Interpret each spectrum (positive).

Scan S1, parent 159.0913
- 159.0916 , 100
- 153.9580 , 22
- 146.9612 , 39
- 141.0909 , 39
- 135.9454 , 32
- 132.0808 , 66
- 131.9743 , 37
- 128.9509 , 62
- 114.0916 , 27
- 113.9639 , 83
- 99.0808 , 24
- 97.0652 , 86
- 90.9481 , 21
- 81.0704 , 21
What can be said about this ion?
Mass differences fit HCN to 132.0808. Ion formula probably C10H11N2+. A better scan would help confirm this. Much of the strong signal is not assigned to this ion. RT 1.0 min.

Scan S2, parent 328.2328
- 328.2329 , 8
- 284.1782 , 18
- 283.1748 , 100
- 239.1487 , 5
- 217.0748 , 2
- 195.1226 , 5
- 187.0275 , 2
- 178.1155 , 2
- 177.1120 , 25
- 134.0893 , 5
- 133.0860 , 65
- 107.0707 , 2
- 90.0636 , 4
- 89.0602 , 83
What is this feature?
Mass differences fit C2H7N to 283.1748. Tentatively CCOCCOCCOCCOCCOCCOCCO (C14H30O7, [M+NH4]+). Likely class: Organooxygen compounds. Confidence 0.62. RT 0.9 min.
Candidates for C14H30O7 [M+NH4]+, with the chance of each: 62% CCOCCOCCOCCOCCOCCOCCO; 38% something else

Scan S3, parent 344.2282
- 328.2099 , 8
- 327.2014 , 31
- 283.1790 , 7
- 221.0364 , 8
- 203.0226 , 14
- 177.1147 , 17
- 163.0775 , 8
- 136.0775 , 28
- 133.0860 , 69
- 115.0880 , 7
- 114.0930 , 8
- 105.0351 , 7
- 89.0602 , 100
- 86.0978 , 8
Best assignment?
Mass differences fit NH3 to 327.2014. Likely heptaethylene glycol, OCCOCCOCCOCCOCCOCCOCCO (C14H30O8, [M+NH4]+). A better scan would help confirm this. Confidence 0.80. RT 1.0 min.
Candidates for C14H30O8 [M+NH4]+, with the chance of each: 80% heptaethylene glycol, OCCOCCOCCOCCOCCOCCOCCO; 20% something else

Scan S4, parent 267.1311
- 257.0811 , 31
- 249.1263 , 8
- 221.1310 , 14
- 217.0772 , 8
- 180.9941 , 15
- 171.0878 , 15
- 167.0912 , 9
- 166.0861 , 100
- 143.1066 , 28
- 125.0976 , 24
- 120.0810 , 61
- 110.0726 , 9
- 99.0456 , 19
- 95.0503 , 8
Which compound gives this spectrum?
By mass alone: 143.1066 C8H15O2+. Formula: undetermined. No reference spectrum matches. RT 1.0 min.

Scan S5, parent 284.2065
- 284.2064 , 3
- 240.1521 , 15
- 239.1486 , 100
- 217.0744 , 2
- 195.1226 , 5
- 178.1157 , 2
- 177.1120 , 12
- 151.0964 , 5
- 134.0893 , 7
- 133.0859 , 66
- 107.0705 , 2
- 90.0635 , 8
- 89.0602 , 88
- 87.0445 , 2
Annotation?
Mass differences fit C2H7N to 239.1486. Tentatively 3,6,9,12,15-Pentaoxaheptadecan-1-ol, CCOCCOCCOCCOCCOCCO (C12H26O6, [M+NH4]+). Confidence 0.55. RT 0.9 min.
Candidates for C12H26O6 [M+NH4]+, with the chance of each: 55% 3,6,9,12,15-Pentaoxaheptadecan-1-ol, CCOCCOCCOCCOCCOCCO; 45% something else

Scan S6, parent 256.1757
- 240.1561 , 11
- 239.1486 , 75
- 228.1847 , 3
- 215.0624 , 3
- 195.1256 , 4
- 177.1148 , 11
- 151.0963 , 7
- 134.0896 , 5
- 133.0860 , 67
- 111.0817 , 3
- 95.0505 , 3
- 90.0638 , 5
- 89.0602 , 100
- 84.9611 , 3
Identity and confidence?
Mass differences fit NH3 to 239.1486. Likely pentaethylene glycol, OCCOCCOCCOCCOCCO (C10H22O6, [M+NH4]+). Confidence 0.90. RT 0.8 min.
Candidates for C10H22O6 [M+NH4]+, with the chance of each: 90% pentaethylene glycol, OCCOCCOCCOCCOCCO; 10% something else

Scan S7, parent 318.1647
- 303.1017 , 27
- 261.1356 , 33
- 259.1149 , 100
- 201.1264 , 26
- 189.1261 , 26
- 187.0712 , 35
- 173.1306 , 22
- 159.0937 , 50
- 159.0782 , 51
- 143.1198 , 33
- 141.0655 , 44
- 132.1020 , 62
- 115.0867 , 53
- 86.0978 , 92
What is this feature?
Likely formula C13H23N3O6 ([M+H]+, ion C13H24N3O6+). RT 0.9 min.

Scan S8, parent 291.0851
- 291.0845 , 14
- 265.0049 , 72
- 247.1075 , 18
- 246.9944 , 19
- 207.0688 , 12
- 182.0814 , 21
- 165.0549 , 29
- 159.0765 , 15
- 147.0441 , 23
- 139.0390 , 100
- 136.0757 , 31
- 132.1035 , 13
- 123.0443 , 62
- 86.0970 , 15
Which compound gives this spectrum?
By mass alone: 139.0390 C7H7O3+, 136.0757 C8H10NO+, 123.0443 C7H7O2+. Often a marker: 136.0757 (tyrosine immonium); isomers are possible. Formula: undetermined. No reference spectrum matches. RT 1.0 min.

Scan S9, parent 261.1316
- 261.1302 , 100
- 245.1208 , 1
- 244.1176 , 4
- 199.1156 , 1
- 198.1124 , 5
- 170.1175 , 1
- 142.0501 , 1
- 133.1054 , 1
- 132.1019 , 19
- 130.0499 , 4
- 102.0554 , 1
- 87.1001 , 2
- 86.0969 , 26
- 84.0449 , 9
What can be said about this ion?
By mass alone: 132.1019 C6H14NO2+, 86.0969 C5H12N+, 84.0449 C4H6NO+. Often a marker: 86.0969 (leucine or isoleucine immonium), 84.0449 (glutamate or glutamine fragment); isomers are possible. Formula: undetermined. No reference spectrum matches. RT 1.0 min.

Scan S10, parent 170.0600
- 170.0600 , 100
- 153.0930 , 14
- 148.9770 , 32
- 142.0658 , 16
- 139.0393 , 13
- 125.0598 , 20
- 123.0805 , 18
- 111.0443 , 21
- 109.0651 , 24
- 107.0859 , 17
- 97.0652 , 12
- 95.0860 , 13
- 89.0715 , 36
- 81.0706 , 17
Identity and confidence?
Mass differences fit CO to 142.0658. The ion is C11H8NO+. Another ion of the same compound would help confirm this. Much of the strong signal is not assigned to this ion. RT 1.1 min.

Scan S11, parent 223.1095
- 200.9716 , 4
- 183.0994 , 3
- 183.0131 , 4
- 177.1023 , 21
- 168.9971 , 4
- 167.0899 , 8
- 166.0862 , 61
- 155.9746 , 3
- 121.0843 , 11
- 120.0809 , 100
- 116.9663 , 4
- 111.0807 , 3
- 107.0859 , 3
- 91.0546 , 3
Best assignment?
Tentatively Glycyl-phenylalanine, NCC(=O)NC(Cc1ccccc1)C(=O)O or a related isomer (C11H14N2O3, [M+H]+). Confidence 0.52. RT 0.9 min.
Candidates for C11H14N2O3 [M+H]+, with the chance of each: 11% Glycyl-phenylalanine, NCC(=O)NC(Cc1ccccc1)C(=O)O; 89% something else

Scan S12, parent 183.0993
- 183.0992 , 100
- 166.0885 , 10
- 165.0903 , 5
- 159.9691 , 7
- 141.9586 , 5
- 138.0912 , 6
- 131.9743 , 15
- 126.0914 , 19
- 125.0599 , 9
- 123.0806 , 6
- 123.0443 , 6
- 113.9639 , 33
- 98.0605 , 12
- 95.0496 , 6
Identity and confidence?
The ion is C6H11N6O+. RT 0.8 min.

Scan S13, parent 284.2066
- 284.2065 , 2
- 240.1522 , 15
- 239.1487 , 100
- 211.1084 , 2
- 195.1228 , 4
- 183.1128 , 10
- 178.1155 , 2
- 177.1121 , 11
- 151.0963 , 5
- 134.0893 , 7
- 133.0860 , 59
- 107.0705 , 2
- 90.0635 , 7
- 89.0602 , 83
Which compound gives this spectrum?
Mass differences fit C2H7N to 239.1487. Tentatively 3,6,9,12,15-Pentaoxaheptadecan-1-ol, CCOCCOCCOCCOCCOCCO (C12H26O6, [M+NH4]+). Confidence 0.55. RT 0.7 min.
Candidates for C12H26O6 [M+NH4]+, with the chance of each: 55% 3,6,9,12,15-Pentaoxaheptadecan-1-ol, CCOCCOCCOCCOCCOCCO; 45% something else

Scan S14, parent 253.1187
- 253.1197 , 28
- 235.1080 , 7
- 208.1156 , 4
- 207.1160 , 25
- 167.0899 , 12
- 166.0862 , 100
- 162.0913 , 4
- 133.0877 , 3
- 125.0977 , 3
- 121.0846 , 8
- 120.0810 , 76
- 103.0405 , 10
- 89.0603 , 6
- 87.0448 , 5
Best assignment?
Assigned ions: 166.0862 C9H12NO2+, 120.0810 C8H10N+. Likely Ser-phe, NC(CO)C(=O)NC(Cc1ccccc1)C(=O)O or a close isomer (C12H16N2O4, [M+H]+). Confidence 0.89. RT 1.0 min.
Candidates for C12H16N2O4 [M+H]+, with the chance of each: 89% Ser-phe, NC(CO)C(=O)NC(Cc1ccccc1)C(=O)O; 11% something else

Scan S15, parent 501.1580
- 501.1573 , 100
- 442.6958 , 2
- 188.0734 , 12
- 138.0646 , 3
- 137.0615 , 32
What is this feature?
The ion is C20H30NaO13+. A better scan would help confirm this. RT 1.1 min.

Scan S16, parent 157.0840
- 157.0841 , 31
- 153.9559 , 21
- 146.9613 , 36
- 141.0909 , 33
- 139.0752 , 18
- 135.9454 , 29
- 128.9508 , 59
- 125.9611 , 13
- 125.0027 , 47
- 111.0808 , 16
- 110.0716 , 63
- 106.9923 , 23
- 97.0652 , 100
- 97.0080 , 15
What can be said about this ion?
Ion formula probably C6H14NaO3+. The call may need more than this one scan. Much of the strong signal is not assigned to this ion. RT 0.8 min.

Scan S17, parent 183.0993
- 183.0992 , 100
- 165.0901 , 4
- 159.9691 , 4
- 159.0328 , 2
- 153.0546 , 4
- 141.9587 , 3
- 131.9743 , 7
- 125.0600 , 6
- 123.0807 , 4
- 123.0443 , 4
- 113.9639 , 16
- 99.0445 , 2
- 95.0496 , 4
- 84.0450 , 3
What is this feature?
By mass alone: 125.0600 C7H9O2+, 123.0443 C7H7O2+. Formula: undetermined. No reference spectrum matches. RT 0.9 min.

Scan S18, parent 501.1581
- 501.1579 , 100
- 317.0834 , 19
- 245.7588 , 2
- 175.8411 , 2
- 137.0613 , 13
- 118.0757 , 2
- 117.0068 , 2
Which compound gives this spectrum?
Ion formula probably C20H30NaO13+. Confidence 0.51. RT 0.8 min.
Candidates for C20H30O13 [M+Na]+, with the chance of each: 16% Kelampayoside A, COc1cc(OC2OC(COC3OCC(O)(CO)C3O)C(O)C(O)C2O)cc(OC)c1OC; 84% something else

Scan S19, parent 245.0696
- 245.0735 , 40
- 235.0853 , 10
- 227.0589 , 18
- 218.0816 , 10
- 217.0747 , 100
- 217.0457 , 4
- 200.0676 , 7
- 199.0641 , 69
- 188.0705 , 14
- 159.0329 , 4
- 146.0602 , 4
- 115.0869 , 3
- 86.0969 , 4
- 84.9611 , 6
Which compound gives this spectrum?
Likely metal adduct ion. Confidence 0.85. RT 1.0 min.

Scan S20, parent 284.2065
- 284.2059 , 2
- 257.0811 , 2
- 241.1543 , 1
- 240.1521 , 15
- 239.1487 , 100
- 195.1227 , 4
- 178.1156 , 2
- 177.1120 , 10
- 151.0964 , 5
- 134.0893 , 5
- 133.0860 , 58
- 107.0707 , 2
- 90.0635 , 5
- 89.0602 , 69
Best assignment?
Mass differences fit C2H7N to 239.1487. Peaks explained: 239.1487 C10H23O6+, 151.0964 C6H15O4+, 89.0602 C4H9O2+. Tentatively 3,6,9,12,15-Pentaoxaheptadecan-1-ol, CCOCCOCCOCCOCCOCCO (C12H26O6, [M+NH4]+). Likely class: Organooxygen compounds. Confidence 0.55. RT 1.0 min.
Candidates for C12H26O6 [M+NH4]+, with the chance of each: 55% 3,6,9,12,15-Pentaoxaheptadecan-1-ol, CCOCCOCCOCCOCCOCCO; 45% something else

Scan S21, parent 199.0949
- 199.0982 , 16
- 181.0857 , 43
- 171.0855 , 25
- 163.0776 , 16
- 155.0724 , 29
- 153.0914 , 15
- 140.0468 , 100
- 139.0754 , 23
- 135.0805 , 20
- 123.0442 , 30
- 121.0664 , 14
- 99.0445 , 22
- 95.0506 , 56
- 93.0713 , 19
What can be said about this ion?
By mass alone: 135.0805 C9H11O+, 123.0442 C7H7O2+, 99.0445 C5H7O2+. Formula: undetermined. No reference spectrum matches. RT 0.9 min.

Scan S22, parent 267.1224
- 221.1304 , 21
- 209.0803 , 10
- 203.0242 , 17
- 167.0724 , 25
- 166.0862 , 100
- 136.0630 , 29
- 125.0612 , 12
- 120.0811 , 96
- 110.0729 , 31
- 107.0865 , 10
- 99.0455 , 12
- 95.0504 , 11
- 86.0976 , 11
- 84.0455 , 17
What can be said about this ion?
By mass alone: 120.0811 C8H10N+. Often a marker: 120.0811 (phenylalanine immonium); isomers are possible. Formula: undetermined. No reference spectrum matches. RT 0.8 min.

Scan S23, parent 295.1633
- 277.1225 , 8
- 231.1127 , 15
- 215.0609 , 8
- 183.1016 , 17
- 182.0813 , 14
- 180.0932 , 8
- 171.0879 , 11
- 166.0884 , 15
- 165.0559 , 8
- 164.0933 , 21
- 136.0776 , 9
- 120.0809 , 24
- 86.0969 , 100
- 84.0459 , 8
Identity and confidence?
By mass alone: 86.0969 C5H12N+. Often a marker: 86.0969 (leucine or isoleucine immonium); isomers are possible. Formula: undetermined. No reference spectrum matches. RT 0.9 min.

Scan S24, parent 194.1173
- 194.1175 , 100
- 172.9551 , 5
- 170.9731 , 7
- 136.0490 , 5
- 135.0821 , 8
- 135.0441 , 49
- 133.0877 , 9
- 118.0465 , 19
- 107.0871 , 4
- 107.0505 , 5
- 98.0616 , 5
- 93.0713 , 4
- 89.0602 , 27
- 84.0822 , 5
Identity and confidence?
Mass differences fit C3H9N to 135.0441. Likely formula C11H15NO2 ([M+H]+, ion C11H16NO2+). Confidence 0.82. RT 0.9 min.

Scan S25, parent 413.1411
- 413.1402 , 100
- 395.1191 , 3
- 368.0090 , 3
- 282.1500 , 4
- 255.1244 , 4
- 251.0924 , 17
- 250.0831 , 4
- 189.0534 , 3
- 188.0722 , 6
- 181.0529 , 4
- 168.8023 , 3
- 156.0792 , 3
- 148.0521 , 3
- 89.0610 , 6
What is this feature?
The ion is C17H26NaO10+. A better scan would help confirm this. RT 0.8 min.

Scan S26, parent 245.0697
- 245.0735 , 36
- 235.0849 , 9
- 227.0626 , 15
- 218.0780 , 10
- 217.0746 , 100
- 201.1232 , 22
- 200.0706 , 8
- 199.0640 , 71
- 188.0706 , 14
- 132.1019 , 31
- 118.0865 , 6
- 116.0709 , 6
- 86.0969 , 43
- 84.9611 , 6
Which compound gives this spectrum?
Likely metal adduct ion. A better scan would help confirm this. Confidence 0.83. RT 0.8 min.

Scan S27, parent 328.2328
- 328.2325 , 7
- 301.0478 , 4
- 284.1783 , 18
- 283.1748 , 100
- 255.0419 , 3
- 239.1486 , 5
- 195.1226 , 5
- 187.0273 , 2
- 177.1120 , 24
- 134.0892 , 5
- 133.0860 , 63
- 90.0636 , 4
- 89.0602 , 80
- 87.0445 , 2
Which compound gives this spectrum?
Mass differences fit C2H7N to 283.1748. Tentatively CCOCCOCCOCCOCCOCCOCCO (C14H30O7, [M+NH4]+). Confidence 0.62. RT 1.0 min.
Candidates for C14H30O7 [M+NH4]+, with the chance of each: 62% CCOCCOCCOCCOCCOCCOCCO; 38% something else

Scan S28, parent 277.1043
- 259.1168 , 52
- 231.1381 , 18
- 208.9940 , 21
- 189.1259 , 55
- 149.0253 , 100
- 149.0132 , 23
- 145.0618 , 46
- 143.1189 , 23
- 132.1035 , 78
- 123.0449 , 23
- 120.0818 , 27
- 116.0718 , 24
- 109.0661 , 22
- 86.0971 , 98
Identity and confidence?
Mass differences fit C5H8O4 to 145.0618. By mass alone: 123.0449 C7H7O2+, 86.0971 C5H12N+. Often a marker: 86.0971 (leucine or isoleucine immonium); isomers are possible. Formula: undetermined. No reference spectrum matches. RT 0.9 min.

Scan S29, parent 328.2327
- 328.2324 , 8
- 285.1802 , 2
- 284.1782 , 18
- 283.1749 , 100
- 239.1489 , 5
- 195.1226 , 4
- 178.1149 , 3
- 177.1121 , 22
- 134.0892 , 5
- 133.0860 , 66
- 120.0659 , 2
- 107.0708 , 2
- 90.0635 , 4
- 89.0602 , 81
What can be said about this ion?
Mass differences fit C2H7N to 283.1749. Tentatively CCOCCOCCOCCOCCOCCOCCO (C14H30O7, [M+NH4]+). Likely class: Organooxygen compounds. Confidence 0.62. RT 0.8 min.
Candidates for C14H30O7 [M+NH4]+, with the chance of each: 62% CCOCCOCCOCCOCCOCCOCCO; 38% something else

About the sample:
Organism or sample type: Homo sapiens
Instrument: Q Exactive
Preparation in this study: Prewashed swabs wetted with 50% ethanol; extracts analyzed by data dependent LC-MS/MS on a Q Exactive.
Material: skin and surface swab
Extract: 50% ethanol swab
Project: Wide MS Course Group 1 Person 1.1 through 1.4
